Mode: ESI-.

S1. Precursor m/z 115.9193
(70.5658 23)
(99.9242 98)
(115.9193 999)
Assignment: Likely inorganic or metal-containing ion. A better scan would help confirm this. Eluted at 16.6 min. Collision energy 21.5.

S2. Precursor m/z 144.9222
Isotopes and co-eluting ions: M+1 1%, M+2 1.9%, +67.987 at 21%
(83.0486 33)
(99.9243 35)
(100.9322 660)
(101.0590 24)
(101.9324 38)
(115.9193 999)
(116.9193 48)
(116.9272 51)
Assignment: Likely inorganic or metal-containing ion. Eluted at 16.7 min. Collision energy 21.5.

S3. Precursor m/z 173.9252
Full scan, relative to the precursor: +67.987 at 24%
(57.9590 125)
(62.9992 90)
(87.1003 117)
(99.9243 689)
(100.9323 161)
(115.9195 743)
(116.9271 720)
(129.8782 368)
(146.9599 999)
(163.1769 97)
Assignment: Likely inorganic or metal-containing ion. Eluted at 16.7 min. Collision energy 21.5.

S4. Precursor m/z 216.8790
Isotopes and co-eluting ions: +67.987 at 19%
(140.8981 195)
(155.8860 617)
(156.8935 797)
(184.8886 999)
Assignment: Likely inorganic or metal-containing ion. Eluted at 16.7 min. Collision energy 21.5.

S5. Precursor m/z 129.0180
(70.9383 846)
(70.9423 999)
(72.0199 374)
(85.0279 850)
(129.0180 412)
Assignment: Likely inorganic or metal-containing ion. A better scan would help confirm this. The spectrum may be mixed. Eluted at 16.7 min. Collision energy 21.5.

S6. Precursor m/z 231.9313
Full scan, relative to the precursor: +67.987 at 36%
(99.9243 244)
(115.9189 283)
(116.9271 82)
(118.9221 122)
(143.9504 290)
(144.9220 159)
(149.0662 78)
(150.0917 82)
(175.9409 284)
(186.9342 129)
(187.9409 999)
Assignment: Likely inorganic or metal-containing ion. Eluted at 16.7 min. Collision energy 21.5.

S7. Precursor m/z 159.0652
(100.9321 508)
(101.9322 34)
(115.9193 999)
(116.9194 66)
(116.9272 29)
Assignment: Likely inorganic or metal-containing ion. The spectrum may be mixed. Eluted at 16.7 min. Collision energy 21.5.

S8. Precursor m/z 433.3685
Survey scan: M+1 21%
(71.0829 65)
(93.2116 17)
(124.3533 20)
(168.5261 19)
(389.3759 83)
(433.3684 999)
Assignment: Composition C28H49O3-; not identified further. A better scan would help confirm this. Eluted at 16.7 min. Collision energy 21.5.

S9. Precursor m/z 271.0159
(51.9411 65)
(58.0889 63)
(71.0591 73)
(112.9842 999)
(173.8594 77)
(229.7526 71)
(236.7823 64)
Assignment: Likely inorganic or metal-containing ion. Eluted at 16.6 min. Collision energy 21.5.

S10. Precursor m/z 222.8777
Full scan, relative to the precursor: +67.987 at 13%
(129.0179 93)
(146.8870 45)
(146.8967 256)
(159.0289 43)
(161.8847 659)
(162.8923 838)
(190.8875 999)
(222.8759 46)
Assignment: Likely inorganic or metal-containing ion. Eluted at 16.6 min. Collision energy 21.5.

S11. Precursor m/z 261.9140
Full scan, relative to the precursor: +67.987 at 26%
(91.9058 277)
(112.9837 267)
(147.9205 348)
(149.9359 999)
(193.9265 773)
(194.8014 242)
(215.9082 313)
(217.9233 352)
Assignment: Likely inorganic or metal-containing ion. Eluted at 16.7 min. Collision energy 21.5.

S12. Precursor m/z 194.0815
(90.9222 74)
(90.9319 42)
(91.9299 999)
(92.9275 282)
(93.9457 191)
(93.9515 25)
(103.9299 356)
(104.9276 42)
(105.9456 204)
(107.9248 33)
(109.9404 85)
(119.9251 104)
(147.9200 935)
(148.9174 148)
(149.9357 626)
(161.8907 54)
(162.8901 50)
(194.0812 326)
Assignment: Likely inorganic or metal-containing ion. The spectrum may be mixed. Eluted at 16.7 min. Collision energy 21.5.

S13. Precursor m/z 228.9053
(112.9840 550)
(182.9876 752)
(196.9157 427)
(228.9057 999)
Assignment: Likely inorganic or metal-containing ion. Eluted at 16.7 min. Collision energy 21.5.

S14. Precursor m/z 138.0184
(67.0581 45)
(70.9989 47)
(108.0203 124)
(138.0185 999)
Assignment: Likely inorganic or metal-containing ion. A better scan would help confirm this. Eluted at 16.6 min. Collision energy 21.5.

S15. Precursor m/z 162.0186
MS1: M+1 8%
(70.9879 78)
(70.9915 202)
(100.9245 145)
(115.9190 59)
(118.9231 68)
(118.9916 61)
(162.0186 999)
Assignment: Likely inorganic or metal-containing ion. Eluted at 16.7 min. Collision energy 21.5.

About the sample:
Organism: Solanum lycopersicum
Mass spectrometer: Thermo Q Exactive Plus Orbitrap
Material: roots
Treatment: hypoxia (48 h waterlogging)
Strain: Moneymaker
Method: C30 reversed phase, negative mode
Extract: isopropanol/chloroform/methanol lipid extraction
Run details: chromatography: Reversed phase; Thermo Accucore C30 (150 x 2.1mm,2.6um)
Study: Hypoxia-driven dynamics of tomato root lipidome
